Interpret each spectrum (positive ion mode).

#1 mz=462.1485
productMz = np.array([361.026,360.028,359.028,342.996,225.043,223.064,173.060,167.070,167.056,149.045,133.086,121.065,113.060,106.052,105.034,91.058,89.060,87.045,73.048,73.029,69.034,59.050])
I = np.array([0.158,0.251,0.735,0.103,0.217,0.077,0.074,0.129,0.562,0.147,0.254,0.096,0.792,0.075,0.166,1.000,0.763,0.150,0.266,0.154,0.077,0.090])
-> Reads as siloxane background ion. A better scan would help confirm this. Confidence 0.87. Retention 13.8 min.

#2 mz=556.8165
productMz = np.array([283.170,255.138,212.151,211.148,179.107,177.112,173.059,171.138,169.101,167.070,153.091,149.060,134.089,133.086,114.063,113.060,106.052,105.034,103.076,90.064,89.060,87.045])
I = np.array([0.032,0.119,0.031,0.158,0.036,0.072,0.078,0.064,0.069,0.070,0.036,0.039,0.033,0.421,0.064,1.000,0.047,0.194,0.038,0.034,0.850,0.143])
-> By mass alone: 113.060 C6H9O2+, 89.060 C4H9O2+, 87.045 C4H7O2+. Often a marker: 89.060 (polyethylene glycol unit); isomers are possible. Retention 13.8 min.

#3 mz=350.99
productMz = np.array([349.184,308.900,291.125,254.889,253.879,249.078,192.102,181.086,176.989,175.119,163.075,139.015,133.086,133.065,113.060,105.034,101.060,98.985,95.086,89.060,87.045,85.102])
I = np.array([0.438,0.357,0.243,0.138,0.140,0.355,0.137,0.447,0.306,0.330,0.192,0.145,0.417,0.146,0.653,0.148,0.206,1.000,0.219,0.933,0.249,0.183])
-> By mass alone: 113.060 C6H9O2+, 101.060 C5H9O2+, 95.086 C7H11+, 89.060 C4H9O2+, 87.045 C4H7O2+, 85.102 C6H13+. Often a marker: 89.060 (polyethylene glycol unit); isomers are possible. Retention 13.8 min.

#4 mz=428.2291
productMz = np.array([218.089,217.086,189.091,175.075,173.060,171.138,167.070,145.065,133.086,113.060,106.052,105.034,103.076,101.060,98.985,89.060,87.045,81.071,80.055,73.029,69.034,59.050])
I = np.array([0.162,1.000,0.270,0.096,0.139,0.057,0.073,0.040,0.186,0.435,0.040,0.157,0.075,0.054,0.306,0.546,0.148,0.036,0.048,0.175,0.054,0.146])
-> By mass alone: 113.060 C6H9O2+, 103.076 C5H11O2+, 101.060 C5H9O2+, 89.060 C4H9O2+, 87.045 C4H7O2+, 73.029 C3H5O2+, 69.034 C4H5O+, 59.050 C3H7O+. Often a marker: 89.060 (polyethylene glycol unit); isomers are possible. Retention 13.8 min.

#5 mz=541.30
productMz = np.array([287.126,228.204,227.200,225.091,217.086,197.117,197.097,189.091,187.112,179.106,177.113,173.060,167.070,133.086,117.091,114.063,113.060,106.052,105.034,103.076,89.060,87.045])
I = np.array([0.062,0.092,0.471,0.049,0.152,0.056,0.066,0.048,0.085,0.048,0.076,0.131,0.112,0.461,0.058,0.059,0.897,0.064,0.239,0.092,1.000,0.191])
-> By mass alone: 117.091 C6H13O2+, 113.060 C6H9O2+, 103.076 C5H11O2+, 89.060 C4H9O2+, 87.045 C4H7O2+. Often a marker: 89.060 (polyethylene glycol unit); isomers are possible. Retention 13.8 min.

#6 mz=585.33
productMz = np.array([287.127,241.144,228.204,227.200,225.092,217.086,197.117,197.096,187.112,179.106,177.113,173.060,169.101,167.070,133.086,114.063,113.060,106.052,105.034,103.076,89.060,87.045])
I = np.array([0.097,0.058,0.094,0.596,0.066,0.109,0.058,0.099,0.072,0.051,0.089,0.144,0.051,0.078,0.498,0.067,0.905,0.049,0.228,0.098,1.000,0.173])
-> By mass alone: 113.060 C6H9O2+, 103.076 C5H11O2+, 89.060 C4H9O2+, 87.045 C4H7O2+. Often a marker: 89.060 (polyethylene glycol unit); isomers are possible. Retention 13.8 min.

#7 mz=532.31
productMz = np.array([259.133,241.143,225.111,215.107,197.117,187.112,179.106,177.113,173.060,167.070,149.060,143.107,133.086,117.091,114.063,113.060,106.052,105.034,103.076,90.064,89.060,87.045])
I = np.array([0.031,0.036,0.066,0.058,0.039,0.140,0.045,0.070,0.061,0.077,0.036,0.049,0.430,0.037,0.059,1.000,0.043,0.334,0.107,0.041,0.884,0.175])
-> By mass alone: 113.060 C6H9O2+, 103.076 C5H11O2+, 89.060 C4H9O2+, 87.045 C4H7O2+. Often a marker: 89.060 (polyethylene glycol unit); isomers are possible. Retention 13.8 min.

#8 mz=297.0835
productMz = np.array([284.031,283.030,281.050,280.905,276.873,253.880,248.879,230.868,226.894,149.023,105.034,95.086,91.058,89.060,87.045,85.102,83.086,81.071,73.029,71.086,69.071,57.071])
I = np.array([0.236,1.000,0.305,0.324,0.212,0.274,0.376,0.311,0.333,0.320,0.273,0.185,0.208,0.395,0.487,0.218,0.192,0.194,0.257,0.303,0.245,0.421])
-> By mass alone: 95.086 C7H11+, 89.060 C4H9O2+, 87.045 C4H7O2+, 85.102 C6H13+, 83.086 C6H11+, 81.071 C6H9+, 73.029 C3H5O2+, 71.086 C5H11+, 69.071 C5H9+. Often a marker: 89.060 (polyethylene glycol unit); isomers are possible. Retention 13.8 min.

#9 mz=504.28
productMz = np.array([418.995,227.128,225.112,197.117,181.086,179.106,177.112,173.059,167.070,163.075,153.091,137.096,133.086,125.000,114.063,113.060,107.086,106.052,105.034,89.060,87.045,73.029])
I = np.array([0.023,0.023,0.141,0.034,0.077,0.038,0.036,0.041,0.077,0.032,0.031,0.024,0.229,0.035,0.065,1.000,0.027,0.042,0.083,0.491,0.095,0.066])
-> By mass alone: 113.060 C6H9O2+, 89.060 C4H9O2+, 87.045 C4H7O2+, 73.029 C3H5O2+. Often a marker: 89.060 (polyethylene glycol unit); isomers are possible. Retention 13.8 min.

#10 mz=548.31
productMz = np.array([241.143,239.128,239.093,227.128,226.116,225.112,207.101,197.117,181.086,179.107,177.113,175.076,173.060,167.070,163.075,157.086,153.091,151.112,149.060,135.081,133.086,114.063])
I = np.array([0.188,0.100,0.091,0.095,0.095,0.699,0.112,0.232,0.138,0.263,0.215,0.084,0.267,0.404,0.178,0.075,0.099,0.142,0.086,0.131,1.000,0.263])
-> By mass alone: 135.081 C9H11O+. Retention 13.8 min.

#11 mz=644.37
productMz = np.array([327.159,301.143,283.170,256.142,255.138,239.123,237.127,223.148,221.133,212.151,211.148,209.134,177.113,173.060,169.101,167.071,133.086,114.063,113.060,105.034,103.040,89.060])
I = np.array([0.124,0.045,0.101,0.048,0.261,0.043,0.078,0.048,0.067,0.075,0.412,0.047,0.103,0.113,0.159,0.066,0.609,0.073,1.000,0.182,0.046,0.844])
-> By mass alone: 113.060 C6H9O2+, 89.060 C4H9O2+. Often a marker: 89.060 (polyethylene glycol unit); isomers are possible. Retention 13.8 min.

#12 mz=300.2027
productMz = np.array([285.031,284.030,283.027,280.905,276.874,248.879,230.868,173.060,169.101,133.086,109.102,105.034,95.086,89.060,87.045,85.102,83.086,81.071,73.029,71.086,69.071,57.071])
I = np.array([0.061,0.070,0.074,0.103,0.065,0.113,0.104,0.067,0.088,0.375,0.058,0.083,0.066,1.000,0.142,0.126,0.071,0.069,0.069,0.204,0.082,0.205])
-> By mass alone: 95.086 C7H11+, 89.060 C4H9O2+, 87.045 C4H7O2+, 85.102 C6H13+, 83.086 C6H11+, 81.071 C6H9+, 73.029 C3H5O2+, 71.086 C5H11+, 69.071 C5H9+. Often a marker: 89.060 (polyethylene glycol unit); isomers are possible. Retention 13.8 min.

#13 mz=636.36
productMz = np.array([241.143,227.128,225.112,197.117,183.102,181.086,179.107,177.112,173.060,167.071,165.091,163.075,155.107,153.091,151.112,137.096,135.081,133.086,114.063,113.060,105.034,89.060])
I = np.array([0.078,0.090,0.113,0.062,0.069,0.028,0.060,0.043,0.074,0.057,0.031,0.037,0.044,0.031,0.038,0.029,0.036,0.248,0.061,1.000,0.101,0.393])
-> By mass alone: 113.060 C6H9O2+, 89.060 C4H9O2+. Often a marker: 89.060 (polyethylene glycol unit); isomers are possible. Retention 13.8 min.

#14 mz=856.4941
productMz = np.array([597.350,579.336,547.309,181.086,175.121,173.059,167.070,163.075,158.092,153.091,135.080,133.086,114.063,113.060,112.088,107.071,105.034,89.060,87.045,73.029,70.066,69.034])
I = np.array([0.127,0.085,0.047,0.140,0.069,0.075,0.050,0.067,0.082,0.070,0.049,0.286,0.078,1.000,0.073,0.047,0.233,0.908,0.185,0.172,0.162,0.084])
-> By mass alone: 113.060 C6H9O2+, 112.088 C5H10N3+, 89.060 C4H9O2+, 87.045 C4H7O2+, 73.029 C3H5O2+, 70.066 C4H8N+, 69.034 C4H5O+. Often a marker: 89.060 (polyethylene glycol unit), 70.066 (proline immonium); isomers are possible. Retention 13.8 min.

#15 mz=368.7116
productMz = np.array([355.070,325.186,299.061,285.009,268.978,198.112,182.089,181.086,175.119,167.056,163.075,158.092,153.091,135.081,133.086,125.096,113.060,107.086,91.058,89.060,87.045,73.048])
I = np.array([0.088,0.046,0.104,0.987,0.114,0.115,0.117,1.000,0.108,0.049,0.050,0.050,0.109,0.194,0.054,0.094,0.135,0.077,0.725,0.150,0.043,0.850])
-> Reads as siloxane background ion. Confidence 0.95. Retention 13.8 min.

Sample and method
Organism: Theonella swinhoei
Acquired on: Q Exactive
Strain: yellow chemotype
Material: whole sponge
Dataset: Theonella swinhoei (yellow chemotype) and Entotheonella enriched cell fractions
